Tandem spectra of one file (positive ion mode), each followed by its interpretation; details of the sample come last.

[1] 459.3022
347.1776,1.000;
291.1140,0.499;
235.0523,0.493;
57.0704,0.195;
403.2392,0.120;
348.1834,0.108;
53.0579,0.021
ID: C28H44O3P+; most likely C28H43O3P as [M+H]+. No structure assigned. (p = 0.90). Elutes at 9.1 min.
Ranked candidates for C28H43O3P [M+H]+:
- 0.49 bis(2,4-ditert-butylphenyl) hydrogen phosphite, CC(C)(C)c1ccc(OP(O)Oc2ccc(C(C)(C)C)cc2C(C)(C)C)c(C(C)(C)C)c1
- 0.03 bis(3,5-ditert-butylphenyl) hydrogen phosphite, CC(C)(C)c1cc(OP(O)Oc2cc(C(C)(C)C)cc(C(C)(C)C)c2)cc(C(C)(C)C)c1
- 0.03 bis(3,4-ditert-butylphenyl) hydrogen phosphite, CC(C)(C)c1ccc(OP(O)Oc2ccc(C(C)(C)C)c(C(C)(C)C)c2)cc1C(C)(C)C
- 0.45 none of these
Peak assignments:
- m/z 57.0704 C4H9+
- m/z 235.0523 C12H12O3P+
- m/z 291.1140 C16H20O3P+
- m/z 347.1776 C20H28O3P+
- m/z 403.2392 C24H36O3P+ (loss of C4H8)

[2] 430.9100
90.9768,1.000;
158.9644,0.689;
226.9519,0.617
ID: Reads as inorganic or metal-containing ion. (p = 0.80). Elutes at 9.1 min.

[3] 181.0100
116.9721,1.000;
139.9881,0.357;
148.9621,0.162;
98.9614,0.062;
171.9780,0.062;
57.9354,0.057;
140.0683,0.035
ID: Reads as inorganic or metal-containing ion. (p = 0.80). Elutes at 9.1 min.

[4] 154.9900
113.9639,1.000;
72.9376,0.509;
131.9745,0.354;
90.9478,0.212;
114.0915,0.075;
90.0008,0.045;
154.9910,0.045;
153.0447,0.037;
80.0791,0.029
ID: Reads as inorganic or metal-containing ion. (p = 0.80). Elutes at 9.1 min.

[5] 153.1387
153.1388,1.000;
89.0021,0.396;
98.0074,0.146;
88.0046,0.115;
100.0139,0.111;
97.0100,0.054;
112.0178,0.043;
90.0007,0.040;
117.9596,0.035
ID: Ion formula probably C9H17N2+. Another ion of the same compound would help confirm this. Elutes at 9.1 min.

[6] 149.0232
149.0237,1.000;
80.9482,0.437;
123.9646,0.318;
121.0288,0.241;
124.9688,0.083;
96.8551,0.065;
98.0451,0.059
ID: Composition C8H5O3+; not identified further. A better scan would help confirm this. Elutes at 9.1 min.

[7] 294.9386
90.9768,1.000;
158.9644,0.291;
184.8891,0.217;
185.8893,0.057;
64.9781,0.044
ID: Reads as inorganic or metal-containing ion. (p = 0.80). Elutes at 9.1 min.

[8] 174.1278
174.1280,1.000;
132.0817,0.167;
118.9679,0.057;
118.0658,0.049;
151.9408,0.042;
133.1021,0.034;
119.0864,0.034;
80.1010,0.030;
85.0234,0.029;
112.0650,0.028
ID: C12H16N+; most likely C12H15N as [M+H]+. No structure assigned. (p = 0.86). Elutes at 9.1 min.
Ranked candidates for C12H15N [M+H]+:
- 0.11 1-Butyl-1H-indole, CCCCn1ccc2ccccc21
- 0.05 2-(3-methylhexa-1,5-dien-2-yl)pyridine, C=CCC(C)C(=C)c1ccccn1
- 0.84 none of these
Peak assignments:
- m/z 118.0658 C8H8N+ (loss of C4H8)
- m/z 119.0864 C9H11+ (loss of C3H5N)
- m/z 132.0817 C9H10N+ (loss of C3H6)
- m/z 133.1021 C10H13+ (loss of C2H3N)
- m/z 174.1280 C12H16N+ (precursor)

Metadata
Source: Rattus norvegicus
Instrument: Q Exactive
Preparation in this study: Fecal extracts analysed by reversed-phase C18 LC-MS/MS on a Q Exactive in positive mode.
Setting: normal light-dark cycle
Treatment: control diet
Material: feces
Dataset: ONR Primary - Rat - fecal
